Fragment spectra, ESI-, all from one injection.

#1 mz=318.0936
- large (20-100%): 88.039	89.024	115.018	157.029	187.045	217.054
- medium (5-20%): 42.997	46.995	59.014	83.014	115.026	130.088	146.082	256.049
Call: Low-mass fragments fit 146.082 C6H12NO3-, 89.024 C3H5O3-, 88.039 C3H6NO2-, 83.014 C4H3O2-, 59.014 C2H3O2-. Observed at 269 s.

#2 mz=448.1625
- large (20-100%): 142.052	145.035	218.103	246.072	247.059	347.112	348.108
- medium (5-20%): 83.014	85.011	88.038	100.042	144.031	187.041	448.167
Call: Low-mass fragments fit 100.042 C4H6NO2-, 83.014 C4H3O2-. Observed at 270 s.

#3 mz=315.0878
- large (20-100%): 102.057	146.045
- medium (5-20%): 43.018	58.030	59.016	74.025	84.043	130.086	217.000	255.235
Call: Low-mass fragments fit 102.057 C4H8NO2-, 74.025 C2H4NO2-, 58.030 C2H4NO-, 43.018 C2H3O-. Observed at 270 s.

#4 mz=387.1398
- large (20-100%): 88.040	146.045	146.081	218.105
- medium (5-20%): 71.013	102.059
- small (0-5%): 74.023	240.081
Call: Low-mass fragments fit 146.081 C6H12NO3-, 88.040 C3H6NO2-, 71.013 C3H3O2-. Observed at 270 s.

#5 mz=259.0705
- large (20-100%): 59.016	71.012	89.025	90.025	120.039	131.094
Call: Best ion formula, uncertain: C6H16N2O7P-. This ion alone may not settle the call. Much of the strong signal is not assigned to this ion. Observed at 271 s.

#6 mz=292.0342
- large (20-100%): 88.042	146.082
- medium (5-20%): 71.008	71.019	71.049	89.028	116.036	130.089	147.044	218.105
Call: Best ion formula, uncertain: C8H16Cl2NO6-. This ion alone may not settle the call. Observed at 271 s.
Annotated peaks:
88.042: C3H6NO2-
116.036: C4H6NO3-
146.082: C6H12NO3-

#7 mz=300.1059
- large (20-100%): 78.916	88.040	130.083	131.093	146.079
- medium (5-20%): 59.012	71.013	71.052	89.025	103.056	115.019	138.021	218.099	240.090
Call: Low-mass fragments fit 103.056 C8H7-, 88.040 C3H6NO2-, 71.013 C3H3O2-. The spectrum may be mixed. Observed at 271 s.

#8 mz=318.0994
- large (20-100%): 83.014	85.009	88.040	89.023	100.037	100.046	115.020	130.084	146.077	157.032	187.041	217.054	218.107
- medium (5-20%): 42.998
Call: Neutral losses: C8H13NO5 to 115.020. Low-mass fragments fit 88.040 C3H6NO2-, 83.014 C4H3O2-. Observed at 271 s.

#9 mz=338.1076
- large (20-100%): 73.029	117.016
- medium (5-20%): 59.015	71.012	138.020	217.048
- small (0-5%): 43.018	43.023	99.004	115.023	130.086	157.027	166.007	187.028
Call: Low-mass fragments fit 73.029 C3H5O2-, 59.015 C2H3O2-. Observed at 271 s.

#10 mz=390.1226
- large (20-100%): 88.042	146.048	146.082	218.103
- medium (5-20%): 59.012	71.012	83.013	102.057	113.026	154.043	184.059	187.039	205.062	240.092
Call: Low-mass fragments fit 146.082 C6H12NO3-, 102.057 C4H8NO2-, 88.042 C3H6NO2-. Observed at 271 s.

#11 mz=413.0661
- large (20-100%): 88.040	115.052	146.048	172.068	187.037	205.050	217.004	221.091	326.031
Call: Formula candidates: C16H17N2O9S-, score 0.56. The first would be C16H18N2O9S as [M-H]-. Under C16H17N2O9S-: fragments: 205.050 C11H9O4-, 187.037 C6H7N2O5-, 115.052 C4H7N2O2-, 88.040 C3H6NO2-. Observed at 271 s.

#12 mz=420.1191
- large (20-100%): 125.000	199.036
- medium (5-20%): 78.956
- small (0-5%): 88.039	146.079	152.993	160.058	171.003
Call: Formula candidates: C20H17F3N3O4-, score 0.14. Observed at 271 s.

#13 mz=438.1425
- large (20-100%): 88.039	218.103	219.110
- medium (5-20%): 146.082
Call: Low-mass fragments fit 146.082 C6H12NO3-, 88.039 C3H6NO2-. The spectrum may be mixed. Observed at 271 s.

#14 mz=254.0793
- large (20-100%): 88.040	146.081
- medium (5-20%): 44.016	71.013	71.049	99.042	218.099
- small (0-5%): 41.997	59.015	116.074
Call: Likely pantothenic acid, CC(C)(CO)C(O)C(=O)NCCC(=O)O (C9H17NO5, [M+Cl]-). Likely class: Organooxygen compounds. Observed at 271 s.
Annotated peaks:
71.013: C3H3O2-
88.040: C3H6NO2-
146.081: C6H12NO3- from *NC(=O)C(O)C(C)(C)CO
Chance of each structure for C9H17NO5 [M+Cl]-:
pantothenic acid, CC(C)(CO)C(O)C(=O)NCCC(=O)O (0.84)
other (0.16)

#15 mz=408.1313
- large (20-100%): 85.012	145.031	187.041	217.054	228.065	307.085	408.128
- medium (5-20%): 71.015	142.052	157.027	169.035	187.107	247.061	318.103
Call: Neutral losses: C6H12O6 to 228.065. Observed at 271 s.

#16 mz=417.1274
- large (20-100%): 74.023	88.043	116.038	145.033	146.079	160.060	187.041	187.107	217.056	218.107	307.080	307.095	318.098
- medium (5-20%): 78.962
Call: Low-mass fragments fit 74.023 C2H4NO2-. Observed at 271 s.

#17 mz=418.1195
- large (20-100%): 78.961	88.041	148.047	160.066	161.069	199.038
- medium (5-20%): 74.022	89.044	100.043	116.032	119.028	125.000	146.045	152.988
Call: Low-mass fragments fit 88.041 C3H6NO2-. Observed at 272 s.

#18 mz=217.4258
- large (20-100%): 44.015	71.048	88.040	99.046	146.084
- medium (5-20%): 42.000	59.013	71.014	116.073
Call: Unassigned. The spectrum may be mixed. Observed at 273 s.

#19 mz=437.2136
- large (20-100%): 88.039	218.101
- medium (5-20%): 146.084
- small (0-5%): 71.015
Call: The ion is C18H33N2O10-. Much of the strong signal is not assigned to this ion. Observed at 273 s.

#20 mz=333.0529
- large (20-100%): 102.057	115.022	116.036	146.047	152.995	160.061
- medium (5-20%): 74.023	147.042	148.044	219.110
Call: Low-mass fragments fit 102.057 C4H8NO2-, 74.023 C2H4NO2-. The spectrum may be mixed. Observed at 274 s.

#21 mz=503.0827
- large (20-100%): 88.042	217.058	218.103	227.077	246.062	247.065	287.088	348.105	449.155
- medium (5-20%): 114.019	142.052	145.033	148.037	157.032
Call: Low-mass fragments fit 114.019 C4H4NO3-, 88.042 C3H6NO2-. Observed at 274 s.

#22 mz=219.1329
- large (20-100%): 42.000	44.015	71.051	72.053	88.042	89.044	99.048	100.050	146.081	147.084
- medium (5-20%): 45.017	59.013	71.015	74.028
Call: Low-mass fragments fit 146.081 C6H12NO3-, 59.013 C2H3O2-. Observed at 275 s.

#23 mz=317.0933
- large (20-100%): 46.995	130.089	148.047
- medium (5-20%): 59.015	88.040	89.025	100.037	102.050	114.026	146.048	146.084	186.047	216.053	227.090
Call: Low-mass fragments fit 88.040 C3H6NO2-, 59.015 C2H3O2-. Observed at 275 s.

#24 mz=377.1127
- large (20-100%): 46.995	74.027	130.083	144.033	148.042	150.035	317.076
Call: Formula candidates: C17H21N4O2S2-, score 0.14. The spectrum may be mixed. Observed at 275 s.

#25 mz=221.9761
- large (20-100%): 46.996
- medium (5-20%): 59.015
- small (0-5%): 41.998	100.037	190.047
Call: Formula candidates: C5H5ClN3O3S-, score 0.09. The spectrum may be mixed. Observed at 275 s.

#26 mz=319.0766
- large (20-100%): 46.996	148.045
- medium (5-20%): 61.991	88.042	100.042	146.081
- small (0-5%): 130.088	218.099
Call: Low-mass fragments fit 146.081 C6H12NO3-, 100.042 C4H6NO2-, 88.042 C3H6NO2-. Observed at 275 s.

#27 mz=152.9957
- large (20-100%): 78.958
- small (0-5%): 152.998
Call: Best ion formula, uncertain: C3H6O5P-. Observed at 276 s.
Annotated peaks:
78.958: O3P- (C3H6O2 lost)

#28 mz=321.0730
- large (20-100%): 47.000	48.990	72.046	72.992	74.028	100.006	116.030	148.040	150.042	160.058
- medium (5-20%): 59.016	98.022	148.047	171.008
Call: Low-mass fragments fit 72.992 C2HO3-, 72.046 C3H6NO-. Observed at 277 s.

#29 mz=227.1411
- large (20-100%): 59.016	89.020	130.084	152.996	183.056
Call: Best ion formula, uncertain: C11H19N2O3-. This scan alone may not settle the call. Much of the strong signal is not assigned to this ion. The spectrum may be mixed. Observed at 277 s.

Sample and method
Sample origin: Homo sapiens
MS platform: ABI Sciex 6600 TripleTOF
Preparation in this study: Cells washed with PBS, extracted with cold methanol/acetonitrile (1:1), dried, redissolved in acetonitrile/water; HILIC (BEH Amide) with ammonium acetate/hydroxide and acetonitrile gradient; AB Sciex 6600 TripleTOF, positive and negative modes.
Material: Cultured cells
Strain: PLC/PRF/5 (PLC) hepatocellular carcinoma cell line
Genotype: circLARP2 knockout
This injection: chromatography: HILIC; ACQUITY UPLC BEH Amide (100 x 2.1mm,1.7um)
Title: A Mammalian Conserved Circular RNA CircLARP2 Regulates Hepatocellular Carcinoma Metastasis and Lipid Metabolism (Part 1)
